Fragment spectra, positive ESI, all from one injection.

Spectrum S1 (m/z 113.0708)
moz = 54.0337, ab = 1909, label = C3H4N+ loss of C2H5NO
moz = 56.0494, ab = 1163, label = C3H6N+ loss of C2H3NO
moz = 58.0650, ab = 516, label = C3H8N+ loss of C2HNO
moz = 68.0494, ab = 514, label = C4H6N+ loss of CH3NO
moz = 69.0446, ab = 505, label = C3H5N2+ loss of C2H4O
moz = 70.0286, ab = 522, label = C3H4NO+ loss of C2H5N
moz = 70.0650, ab = 2120, label = C4H8N+ loss of HNCO
moz = 83.0602, ab = 10000, label = C4H7N2+ loss of CH2O
moz = 84.0806, ab = 562
moz = 85.0759, ab = 655, label = C4H9N2+ loss of CO
moz = 95.0602, ab = 1097, label = C5H7N2+ loss of H2O
moz = 96.0078, ab = 648
moz = 96.0806, ab = 1532
moz = 113.0708, ab = 2568, label = C5H9N2O+ precursor
ID: Ion C5H9N2O+, likely [M+H]+ of C5H8N2O; structure open. The spectrum may be mixed. It comes off at 547 s. CE 35.

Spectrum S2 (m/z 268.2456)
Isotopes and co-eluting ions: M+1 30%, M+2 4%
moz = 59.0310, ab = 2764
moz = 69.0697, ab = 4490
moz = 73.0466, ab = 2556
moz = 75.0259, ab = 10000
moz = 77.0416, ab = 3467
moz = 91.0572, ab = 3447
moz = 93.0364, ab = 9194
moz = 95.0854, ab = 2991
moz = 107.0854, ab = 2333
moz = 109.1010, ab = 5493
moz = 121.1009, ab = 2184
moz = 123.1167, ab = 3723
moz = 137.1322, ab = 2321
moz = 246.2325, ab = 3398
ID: No confident match or formula. It comes off at 546 s. CE 35.

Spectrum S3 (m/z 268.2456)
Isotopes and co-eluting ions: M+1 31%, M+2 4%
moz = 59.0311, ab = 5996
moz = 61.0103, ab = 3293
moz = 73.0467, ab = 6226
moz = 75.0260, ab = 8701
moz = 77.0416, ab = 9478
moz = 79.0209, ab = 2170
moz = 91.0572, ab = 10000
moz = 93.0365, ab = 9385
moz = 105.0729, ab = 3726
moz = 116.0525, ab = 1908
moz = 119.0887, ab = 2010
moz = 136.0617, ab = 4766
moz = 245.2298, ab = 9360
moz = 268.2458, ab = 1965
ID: Unknown. It comes off at 545 s. CE 35.

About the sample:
Source: Homo sapiens
Instrument: Thermo Orbitrap Fusion Lumos Tribrid
Study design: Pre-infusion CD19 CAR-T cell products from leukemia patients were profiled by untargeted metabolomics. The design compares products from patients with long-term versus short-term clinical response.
Material: pre-infusion CD19 CAR-T cells
Clinical group: leukemia
Method: reversed-phase positive mode
Sample: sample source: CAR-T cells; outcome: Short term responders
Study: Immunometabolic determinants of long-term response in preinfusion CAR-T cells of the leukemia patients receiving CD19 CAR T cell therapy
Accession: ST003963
